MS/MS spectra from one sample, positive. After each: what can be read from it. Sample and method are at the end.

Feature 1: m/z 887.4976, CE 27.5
peaks = {887.4969: (100, "C43H76NaO17+ (precursor)"), 469.2053: (6, "C21H34NaO10+"), 631.2568: (5, "C27H44NaO15+"), 405.1365: (5, "C15H26NaO11+"), 97.0289: (4, "C5H5O2+"), 85.0290: (4, "C4H5O2+"), 497.3102: (4, "C25H46NaO8+"), 659.3602: 4, 73.0292: (3, "C3H5O2+"), 69.0342: (3, "C4H5O+"), 91.0397: (2, "C3H7O3+"), 347.0970: (2, "C14H19O10+"), 725.4438: 2, 81.0345: (2, "C5H5O+"), 127.0394: (2, "C6H7O3+"), 243.0853: (1, "C9H16NaO6+"), 67.0551: (1, "C5H7+"), 101.0243: (1, "C4H5O3+"), 81.0704: (1, "C6H9+"), 91.0549: (1, "C7H7+"), 109.0286: (1, "C6H5O2+"), 79.0549: (1, "C6H7+")}
C43H76NaO17+; most likely C43H76O17 as [M+Na]+. No structure assigned. Confidence 0.74.

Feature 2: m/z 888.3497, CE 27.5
peaks = {363.1069: 100, 109.0287: (76, "C6H5O2+"), 95.0496: (48, "C6H7O+"), 107.0495: (45, "C7H7O+"), 151.0389: (45, "C8H7O3+"), 381.1176: 38, 525.1599: (28, "C24H29O13+"), 219.0650: (24, "C12H11O4+"), 81.0341: (24, "C5H5O+"), 111.0443: (23, "C6H7O2+"), 127.0390: (23, "C6H7O3+"), 133.0284: (22, "C8H5O2+"), 121.0286: (21, "C7H5O2+"), 123.0442: (16, "C7H7O2+"), 237.0755: (16, "C12H13O5+"), 145.0647: (16, "C10H9O+"), 177.0546: (15, "C10H9O3+"), 191.0701: (15, "C11H11O3+"), 129.0699: (14, "C10H9+"), 255.0860: (12, "C12H15O6+"), 293.0652: (12, "C14H13O7+"), 173.0596: (11, "C11H9O2+")}
C40H58NO21+; most likely C40H54O21 as [M+NH4]+. No structure assigned. Confidence 0.97.

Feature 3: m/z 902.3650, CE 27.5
peaks = {121.0286: (100, "C7H5O2+"), 173.0597: (91, "C11H9O2+"), 109.0287: (87, "C6H5O2+"), 139.0389: (84, "C7H7O3+"), 237.0756: (78, "C12H13O5+"), 381.1178: (75, "C18H21O9+"), 191.0702: (74, "C11H11O3+"), 145.0647: (74, "C10H9O+"), 85.0290: (73, "C4H5O2+"), 95.0496: (71, "C6H7O+"), 127.0391: (65, "C6H7O3+"), 219.0650: (62, "C12H11O4+"), 71.0499: (61, "C4H7O+"), 81.0341: (57, "C5H5O+"), 363.1069: 55, 117.0701: (50, "C9H9+"), 149.0233: (49, "C8H5O3+"), 395.1336: (47, "C19H23O9+"), 111.0443: (46, "C6H7O2+"), 97.0289: (44, "C5H5O2+"), 107.0495: (39, "C7H7O+"), 83.0498: (38, "C5H7O+")}
Tentative composition C41H60NO21+. Confidence 0.58.

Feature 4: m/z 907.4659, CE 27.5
peaks = {907.4660: (100, "C45H72NaO17+ (precursor)"), 681.3443: 6, 85.0291: (5, "C4H5O2+"), 519.2943: (5, "C27H44NaO8+"), 405.1367: (5, "C15H26NaO11+"), 97.0290: (5, "C5H5O2+"), 91.0396: (4, "C3H7O3+"), 69.0343: (4, "C4H5O+"), 467.1862: (4, "C30H27O5+"), 81.0705: (4, "C6H9+"), 73.0293: (3, "C3H5O2+"), 629.2433: (3, "C27H42NaO15+"), 93.0708: (3, "C7H9+"), 347.0954: (2, "C12H20NaO10+"), 67.0551: (2, "C5H7+"), 243.0851: (2, "C9H16NaO6+"), 101.0240: (2, "C4H5O3+"), 79.0551: (2, "C6H7+"), 81.0344: (2, "C5H5O+"), 91.0548: (2, "C7H7+"), 95.0863: (2, "C7H11+"), 745.4090: 1}
C45H72NaO17+; most likely C45H72O17 as [M+Na]+. No structure assigned. Confidence 0.85.

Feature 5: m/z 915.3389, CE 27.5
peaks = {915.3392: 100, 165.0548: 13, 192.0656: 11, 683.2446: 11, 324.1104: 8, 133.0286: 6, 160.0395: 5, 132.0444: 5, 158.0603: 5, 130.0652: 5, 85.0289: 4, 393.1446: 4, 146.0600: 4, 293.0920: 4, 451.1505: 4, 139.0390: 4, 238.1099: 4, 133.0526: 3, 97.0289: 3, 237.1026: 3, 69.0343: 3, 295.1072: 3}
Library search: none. Formula: undetermined. Fragments with one fitting formula: 146.0600 C9H8NO+, 139.0390 C7H7O3+, 130.0652 C9H8N+, 97.0289 C5H5O2+, 85.0289 C4H5O2+. Commonly read as 130.0652 (indole methylene), though other structures fit.

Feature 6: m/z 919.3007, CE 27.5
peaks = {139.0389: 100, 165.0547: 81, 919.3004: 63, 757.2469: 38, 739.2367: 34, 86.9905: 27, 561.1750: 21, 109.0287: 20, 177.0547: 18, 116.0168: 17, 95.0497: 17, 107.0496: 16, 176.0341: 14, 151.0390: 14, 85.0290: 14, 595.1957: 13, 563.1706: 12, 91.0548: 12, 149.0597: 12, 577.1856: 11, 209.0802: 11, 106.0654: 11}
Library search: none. Formula: undetermined. Precursor loses C6H12O6 to 739.2367, C12H20O10 to 595.1957. Fragments with one fitting formula: 151.0390 C8H7O3+, 139.0389 C7H7O3+, 109.0287 C6H5O2+, 107.0496 C7H7O+, 106.0654 C7H8N+, 95.0497 C6H7O+, 91.0548 C7H7+, 85.0290 C4H5O2+.

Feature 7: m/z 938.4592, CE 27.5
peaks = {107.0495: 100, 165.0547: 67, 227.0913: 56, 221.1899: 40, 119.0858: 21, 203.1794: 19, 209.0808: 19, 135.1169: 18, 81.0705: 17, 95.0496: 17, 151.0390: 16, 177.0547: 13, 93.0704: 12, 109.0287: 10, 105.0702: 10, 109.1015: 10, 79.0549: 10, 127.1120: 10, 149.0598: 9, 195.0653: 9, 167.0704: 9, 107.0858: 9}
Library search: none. Formula: undetermined. Fragments with one fitting formula: 151.0390 C8H7O3+, 135.1169 C10H15+, 127.1120 C8H15O+, 119.0858 C9H11+, 109.1015 C8H13+, 109.0287 C6H5O2+, 107.0858 C8H11+, 107.0495 C7H7O+, 105.0702 C8H9+, 95.0496 C6H7O+, 93.0704 C7H9+, 81.0705 C6H9+.

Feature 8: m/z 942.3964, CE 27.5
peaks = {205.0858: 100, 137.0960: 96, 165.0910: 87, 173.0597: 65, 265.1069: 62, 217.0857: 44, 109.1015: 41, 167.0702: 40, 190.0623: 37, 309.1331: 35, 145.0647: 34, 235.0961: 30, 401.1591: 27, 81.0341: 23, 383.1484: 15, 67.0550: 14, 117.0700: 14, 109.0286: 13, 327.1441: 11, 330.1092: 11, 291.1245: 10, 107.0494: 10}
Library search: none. Formula: undetermined. Fragments with one fitting formula: 145.0647 C10H9O+, 137.0960 C9H13O+, 117.0700 C9H9+, 109.1015 C8H13+, 109.0286 C6H5O2+, 107.0494 C7H7O+, 81.0341 C5H5O+.

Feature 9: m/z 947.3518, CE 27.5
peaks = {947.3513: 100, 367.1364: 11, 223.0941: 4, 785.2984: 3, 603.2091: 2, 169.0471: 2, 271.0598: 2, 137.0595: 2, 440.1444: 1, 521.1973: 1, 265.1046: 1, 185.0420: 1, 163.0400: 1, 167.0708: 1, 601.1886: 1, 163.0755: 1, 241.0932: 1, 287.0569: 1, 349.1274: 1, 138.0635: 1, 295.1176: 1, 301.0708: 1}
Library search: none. Formula: undetermined. Precursor loses C6H10O5 to 785.2984. Fragments with one fitting formula: 167.0708 C9H11O3+.

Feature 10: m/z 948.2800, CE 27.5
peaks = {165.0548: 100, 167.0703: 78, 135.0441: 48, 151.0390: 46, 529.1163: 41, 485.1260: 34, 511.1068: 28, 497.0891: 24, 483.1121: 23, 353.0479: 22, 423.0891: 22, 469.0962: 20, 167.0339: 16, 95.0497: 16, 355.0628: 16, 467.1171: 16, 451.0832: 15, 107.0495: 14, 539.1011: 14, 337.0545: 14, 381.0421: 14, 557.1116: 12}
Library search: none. Formula: undetermined. Fragments with one fitting formula: 151.0390 C8H7O3+, 107.0495 C7H7O+, 95.0497 C6H7O+.

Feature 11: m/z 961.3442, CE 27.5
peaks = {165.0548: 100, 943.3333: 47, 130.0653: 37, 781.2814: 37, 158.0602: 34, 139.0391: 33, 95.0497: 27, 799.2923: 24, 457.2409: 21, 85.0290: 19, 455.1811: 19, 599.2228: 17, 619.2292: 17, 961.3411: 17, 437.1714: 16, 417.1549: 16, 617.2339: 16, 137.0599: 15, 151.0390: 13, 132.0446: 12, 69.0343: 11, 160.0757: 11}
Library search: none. Formula: undetermined. Precursor loses H2O to 943.3333, C6H10O5 to 799.2923, C6H12O6 to 781.2814. Fragments with one fitting formula: 160.0757 C10H10NO+, 151.0390 C8H7O3+, 139.0391 C7H7O3+, 137.0599 C8H9O2+, 130.0653 C9H8N+, 95.0497 C6H7O+, 85.0290 C4H5O2+. Commonly read as 130.0653 (indole methylene), though other structures fit.

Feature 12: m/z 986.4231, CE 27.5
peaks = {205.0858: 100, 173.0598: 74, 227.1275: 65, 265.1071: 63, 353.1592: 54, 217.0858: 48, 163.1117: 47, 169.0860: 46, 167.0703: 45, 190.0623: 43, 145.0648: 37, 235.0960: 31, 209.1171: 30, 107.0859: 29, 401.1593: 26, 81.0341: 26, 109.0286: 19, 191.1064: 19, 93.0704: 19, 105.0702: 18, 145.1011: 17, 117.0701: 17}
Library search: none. Formula: undetermined. Fragments with one fitting formula: 163.1117 C11H15O+, 145.1011 C11H13+, 145.0648 C10H9O+, 117.0701 C9H9+, 109.0286 C6H5O2+, 107.0859 C8H11+, 105.0702 C8H9+, 93.0704 C7H9+, 81.0341 C5H5O+.

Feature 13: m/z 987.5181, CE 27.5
peaks = {195.0029: (100, "C3H9NaO6P+"), 505.2535: 87, 311.2580: (12, "C19H35O3+"), 83.0862: (11, "C6H11+"), 69.0707: (10, "C5H9+"), 97.1016: (8, "C7H13+"), 176.9921: (5, "C3H7NaO5P+")}
Tentative composition C44H86NaO18P2+. Confidence 0.83.

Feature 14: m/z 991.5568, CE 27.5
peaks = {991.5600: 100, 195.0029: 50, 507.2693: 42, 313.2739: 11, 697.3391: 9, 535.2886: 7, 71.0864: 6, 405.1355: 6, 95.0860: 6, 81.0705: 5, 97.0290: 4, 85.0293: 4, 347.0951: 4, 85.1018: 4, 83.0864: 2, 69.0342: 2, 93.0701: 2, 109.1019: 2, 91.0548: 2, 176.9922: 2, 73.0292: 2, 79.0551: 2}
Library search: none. Formula: undetermined. Fragments with one fitting formula: 97.0290 C5H5O2+, 95.0860 C7H11+, 85.1018 C6H13+, 81.0705 C6H9+.
